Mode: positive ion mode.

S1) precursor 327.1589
91.0532: 26% = C7H7+
109.0636: 6%
115.0497: 6%
119.0513: 10%
120.0924: 6%
127.0526: 14%
128.0625: 22% = C10H8+•
134.0816: 7%
137.0598: 97% = C8H9O2+
138.0639: 19%
141.0724: 7%
142.0836: 6%
144.0893: 12%
151.0759: 100% = C9H11O2+
152.0812: 9%
158.0259: 7%
165.1004: 7%
166.0941: 7%
171.0816: 21%
172.0572: 8%
175.0732: 8%
188.0782: 24%
189.0963: 8%
190.0830: 9%
203.1067: 81% = C13H15O2+
223.0780: 7%
225.0818: 9%
265.0974: 7%
269.0753: 7%
283.1774: 8%
285.1110: 7% = C17H17O4+ loss of C3H6
287.1741: 7%
289.2137: 10%
302.1230: 8%
311.2716: 7%
327.1568: 35% = C20H23O4+ precursor
ID: C20H23O4+; most likely C20H22O4 as [M+H]+. No structure assigned. Estimated probability 0.81. RT 3.6 min.
Candidates, with the chance of each: CC=Cc1cc(OC)c2c(c1)C(C)C(c1ccc(O)c(OC)c1)O2 as [M+H]+ 14%; COc1cc(C2c3cc(O)c(OC)cc3CC(C)C2(C)O)ccc1O as [M+H-H2O]+ 10%; other 76%

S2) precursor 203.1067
115.0512: 3%
117.0730: 6%
125.0087: 5%
127.0523: 3%
128.0630: 10% = C10H8+•
131.0887: 4%
137.0587: 4% = C8H9O2+ loss of C5H6
143.0717: 7%
145.0635: 11%
155.0607: 3%
157.0654: 4% = C11H9O+ loss of C2H6O
160.0820: 3%
161.0827: 3%
171.0838: 12%
172.0870: 3%
173.0575: 9%
188.0836: 52% = C12H12O2+•
189.0826: 5%
203.1075: 100% = C13H15O2+ precursor
ID: The ion is C13H15O2+. This scan alone may not settle the call. Estimated probability 0.98. RT 3.6 min.

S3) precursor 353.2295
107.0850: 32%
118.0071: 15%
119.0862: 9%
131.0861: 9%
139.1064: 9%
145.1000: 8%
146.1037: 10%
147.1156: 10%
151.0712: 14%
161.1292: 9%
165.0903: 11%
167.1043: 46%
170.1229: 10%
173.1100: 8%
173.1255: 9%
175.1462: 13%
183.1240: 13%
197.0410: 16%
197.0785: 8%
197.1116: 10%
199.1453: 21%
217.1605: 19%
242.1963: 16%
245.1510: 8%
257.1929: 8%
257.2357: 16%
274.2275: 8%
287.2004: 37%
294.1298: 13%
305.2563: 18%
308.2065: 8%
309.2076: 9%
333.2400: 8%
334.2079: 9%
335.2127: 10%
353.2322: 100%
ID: By mass alone: 131.0861 C10H11+, 107.0850 C8H11+. RT 3.6 min.

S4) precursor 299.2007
105.0704: 1%
119.0849: 1% = C9H11+
121.0992: 1%
128.0599: 1%
129.0689: 1%
130.0784: 3% = C10H10+•
131.0851: 2% = C10H11+
133.0653: 2% = C9H9O+
134.0696: 1%
142.0773: 1%
145.0254: 1%
145.1002: 33% = C11H13+
146.1032: 7%
147.1151: 1%
153.0673: 1%
157.1015: 2% = C12H13+
159.1170: 2% = C12H15+
165.0706: 2%
166.0728: 1%
168.0925: 2%
169.0983: 2%
183.1171: 4% = C14H15+
184.1288: 1%
185.1349: 1%
197.1372: 2%
211.0764: 1%
235.0748: 1%
237.0867: 1%
251.1954: 1%
253.1971: 1%
271.1281: 1%
284.1807: 1%
285.1837: 1%
297.1147: 2%
297.1884: 2%
299.2014: 100% = C20H27O2+ precursor
ID: The ion is C20H27O2+. This scan alone may not settle the call. Estimated probability 0.92. RT 3.7 min.

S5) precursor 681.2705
137.0585: 27%
151.0388: 100% = C8H7O3+
152.0414: 11%
153.0450: 4%
153.0735: 3%
165.0717: 5%
169.0662: 3%
179.0688: 8%
189.0711: 3%
193.0874: 5%
201.0824: 4%
218.0745: 3%
237.0894: 4%
259.0880: 3%
271.1138: 3%
297.1143: 9%
307.0960: 10% = C19H15O4+
308.1054: 4%
313.1072: 4% = C18H17O5+
317.1185: 3%
325.1067: 5% = C19H17O5+
339.1228: 13% = C20H19O5+
349.1537: 5%
355.1249: 4%
363.1233: 4%
387.1393: 3%
405.1770: 3%
415.1463: 4%
529.2114: 4%
530.2271: 4%
539.2081: 4% = C33H31O7+
555.1968: 8%
663.2588: 8% = C40H39O9+ loss of H2O
664.2595: 5%
679.2581: 20%
681.2740: 5% = C40H41O10+ precursor
ID: Tentatively Ramonanin B, (rel)-, C=C1C(c2ccc(O)c(OC)c2)OC(c2ccc(O)c(OC)c2)C12CCC1=C(C2)C(c2ccc(O)c(OC)c2)OC1c1ccc(O)c(OC)c1 (C40H40O10, [M+H]+). This scan alone may not settle the call. Estimated probability 0.63. RT 3.7 min.
Candidates for C40H40O10 [M+H]+, with the chance of each: Ramonanin B, (rel)-, C=C1C(c2ccc(O)c(OC)c2)OC(c2ccc(O)c(OC)c2)C12CCC1=C(C2)C(c2ccc(O)c(OC)c2)OC1c1ccc(O)c(OC)c1 63%; other 37%

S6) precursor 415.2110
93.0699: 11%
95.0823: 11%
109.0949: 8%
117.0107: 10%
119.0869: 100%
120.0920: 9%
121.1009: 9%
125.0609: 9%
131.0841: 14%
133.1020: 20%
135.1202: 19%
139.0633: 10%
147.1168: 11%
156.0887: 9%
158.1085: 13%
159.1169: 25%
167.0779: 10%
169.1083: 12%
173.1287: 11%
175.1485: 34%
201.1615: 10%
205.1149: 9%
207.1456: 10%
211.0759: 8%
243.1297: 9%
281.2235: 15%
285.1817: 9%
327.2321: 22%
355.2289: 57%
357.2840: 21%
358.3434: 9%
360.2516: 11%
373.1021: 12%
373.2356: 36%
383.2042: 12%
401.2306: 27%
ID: Tentative composition C24H31O6+. RT 3.8 min.

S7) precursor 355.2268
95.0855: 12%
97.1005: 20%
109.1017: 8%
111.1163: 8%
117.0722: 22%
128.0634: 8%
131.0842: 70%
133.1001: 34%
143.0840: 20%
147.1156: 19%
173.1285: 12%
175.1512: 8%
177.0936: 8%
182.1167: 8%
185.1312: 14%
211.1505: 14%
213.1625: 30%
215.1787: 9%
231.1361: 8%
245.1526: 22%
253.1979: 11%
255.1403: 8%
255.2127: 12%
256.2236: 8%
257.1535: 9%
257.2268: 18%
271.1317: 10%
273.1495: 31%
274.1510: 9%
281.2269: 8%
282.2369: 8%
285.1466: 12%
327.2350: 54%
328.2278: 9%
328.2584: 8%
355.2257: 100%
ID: Tentative composition C23H31O3+. RT 3.9 min.

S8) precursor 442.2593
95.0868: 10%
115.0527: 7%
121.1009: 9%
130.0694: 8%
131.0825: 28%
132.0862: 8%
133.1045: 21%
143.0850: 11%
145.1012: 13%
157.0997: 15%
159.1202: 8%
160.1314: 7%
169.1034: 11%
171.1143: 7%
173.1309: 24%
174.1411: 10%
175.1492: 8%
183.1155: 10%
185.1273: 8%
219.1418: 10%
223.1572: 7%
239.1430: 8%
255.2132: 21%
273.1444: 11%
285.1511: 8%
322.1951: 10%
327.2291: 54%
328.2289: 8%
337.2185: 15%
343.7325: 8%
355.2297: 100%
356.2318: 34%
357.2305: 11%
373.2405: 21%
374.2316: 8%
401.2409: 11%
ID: Tentative composition C26H36NO5+. RT 3.9 min.

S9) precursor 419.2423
123.0780: 6%
139.1140: 6%
143.0759: 4%
147.1190: 5%
159.1173: 7% = C12H15+
167.1227: 4%
176.1572: 4%
191.1291: 9%
203.1530: 4%
210.1145: 5%
219.1398: 8%
221.1087: 4%
221.1374: 6%
235.1535: 4% = C11H23O5+
239.1391: 5%
255.2059: 6%
257.1583: 6%
281.2274: 5% = C21H29+
301.2163: 4% = C20H29O2+
301.8234: 4%
309.2206: 10% = C22H29O+
310.2301: 7%
323.2007: 5% = C22H27O2+ loss of C2H8O4
327.2325: 58% = C22H31O2+ loss of C2H4O4
328.2359: 12%
337.2096: 5%
355.2283: 69%
356.2306: 17%
373.2381: 89% = C23H33O4+ loss of CH2O2
374.2402: 16%
375.2191: 5%
383.2196: 5%
401.2324: 100% = C24H33O5+ loss of H2O
402.2332: 28%
415.2082: 5%
419.2393: 10% = C24H35O6+ precursor
ID: C24H35O6+; most likely C24H34O6 as [M+H]+. No structure assigned. Estimated probability 0.82. RT 3.9 min.
Candidates for C24H34O6 [M+H]+, with the chance of each: CC(C)C1=CC23CCC4C(C)(C(=O)O)CCCC4(C)C2CC1C(C(=O)O)C3C(=O)O 49%; CC(C)C1=CC23CCC4C(C)(C(=O)O)CCCC4(C)C2CC1C(OC=O)C3C(=O)O 17%; O=C(O)C1(CCCCCc2ccc(CCCCCC3(C(=O)O)CC3)c(O)c2O)CC1 5%; other 29%

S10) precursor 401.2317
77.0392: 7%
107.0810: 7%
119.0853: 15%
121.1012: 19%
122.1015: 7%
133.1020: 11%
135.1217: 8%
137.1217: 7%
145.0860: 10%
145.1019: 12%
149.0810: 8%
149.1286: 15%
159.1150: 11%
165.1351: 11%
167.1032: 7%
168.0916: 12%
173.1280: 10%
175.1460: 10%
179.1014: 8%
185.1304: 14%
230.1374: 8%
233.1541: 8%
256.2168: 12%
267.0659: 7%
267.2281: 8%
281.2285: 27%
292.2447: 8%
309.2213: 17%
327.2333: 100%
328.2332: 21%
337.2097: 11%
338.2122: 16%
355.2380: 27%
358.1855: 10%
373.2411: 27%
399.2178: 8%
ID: Tentative composition C24H33O5+. RT 3.9 min.

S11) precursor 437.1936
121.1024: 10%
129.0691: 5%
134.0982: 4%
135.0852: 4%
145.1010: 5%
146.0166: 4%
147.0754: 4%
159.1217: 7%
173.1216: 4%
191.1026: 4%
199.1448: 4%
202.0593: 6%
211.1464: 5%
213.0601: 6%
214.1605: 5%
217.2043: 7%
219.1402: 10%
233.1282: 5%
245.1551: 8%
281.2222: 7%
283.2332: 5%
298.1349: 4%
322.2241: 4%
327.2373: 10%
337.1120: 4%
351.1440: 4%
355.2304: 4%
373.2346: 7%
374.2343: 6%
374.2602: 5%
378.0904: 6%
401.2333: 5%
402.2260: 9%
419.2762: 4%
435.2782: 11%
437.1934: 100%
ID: Tentative composition C24H30NaO6+. RT 4.0 min.

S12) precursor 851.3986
119.0857: 8% = C9H11+
243.9449: 3%
245.9387: 2%
266.9256: 3%
415.2128: 3%
417.2379: 2%
437.1942: 100%
438.1980: 18%
439.1859: 3%
675.9894: 5%
807.9963: 18%
809.0050: 4%
ID: Tentative composition C48H60NaO12+. Estimated probability 0.79. RT 4.0 min.

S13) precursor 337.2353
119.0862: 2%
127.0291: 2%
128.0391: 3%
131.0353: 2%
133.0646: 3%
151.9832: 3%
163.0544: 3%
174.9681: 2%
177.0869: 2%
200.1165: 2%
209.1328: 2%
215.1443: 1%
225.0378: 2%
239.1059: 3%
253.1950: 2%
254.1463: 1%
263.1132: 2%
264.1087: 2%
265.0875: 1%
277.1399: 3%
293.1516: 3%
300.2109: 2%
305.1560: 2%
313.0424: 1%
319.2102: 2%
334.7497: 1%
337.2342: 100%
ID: The ion is C18H34NaO4+. This ion alone may not settle the call. RT 4.0 min.

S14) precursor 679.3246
137.0584: 11%
145.1023: 3%
151.0328: 5%
159.0441: 2%
159.0798: 3%
163.0707: 2%
173.0988: 3%
177.0876: 3%
198.0652: 2%
205.1231: 17% = C13H17O2+
206.1246: 3%
295.1262: 4%
304.1302: 3%
337.1468: 3%
348.1500: 8%
349.1461: 3%
350.1403: 3%
351.1566: 100% = C20H24NaO4+
352.1591: 24%
353.1585: 3%
354.2115: 3%
357.1551: 9% = C17H25O8+
357.2030: 2%
357.6537: 2%
366.6536: 2%
369.1677: 22% = C20H26NaO5+
370.1122: 2%
370.1723: 7%
371.1755: 3%
384.0814: 2%
385.1326: 6%
388.1275: 3%
388.1699: 2%
406.1368: 3%
512.2302: 7%
512.7368: 5%
ID: Tentative composition C40H48NaO8+. Estimated probability 0.80. RT 4.1 min.

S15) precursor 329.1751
79.0548: 6% = C6H7+
91.0548: 6% = C7H7+
97.0102: 5%
121.1007: 4% = C9H13+
123.0435: 4% = C7H7O2+
128.0604: 5%
131.0307: 5%
131.0848: 11% = C10H11+
137.0364: 5%
137.0594: 100% = C8H9O2+
141.0685: 5%
149.1205: 5%
155.0827: 7%
156.0888: 5%
158.0560: 6%
159.0792: 6%
165.0900: 6% = C10H13O2+
169.0608: 5%
173.0955: 21% = C12H13O+
177.1056: 5%
178.0780: 6%
191.1072: 5% = C12H15O2+
191.1386: 6%
204.1089: 10%
205.1241: 11%
206.1273: 5%
206.1611: 6%
211.0710: 9%
217.1991: 6%
241.0815: 16%
245.1438: 5%
255.0608: 5%
277.2130: 5%
294.1844: 7%
312.2090: 7%
313.1044: 6%
ID: C20H25O4+; most likely C20H24O4 as [M+H]+. No structure assigned. Estimated probability 0.90. RT 4.1 min.
Candidates for C20H24O4 [M+H]+, with the chance of each: Guaiacin, COc1cc(C2c3cc(O)c(OC)cc3CC(C)C2C)ccc1O 21%; other 79%
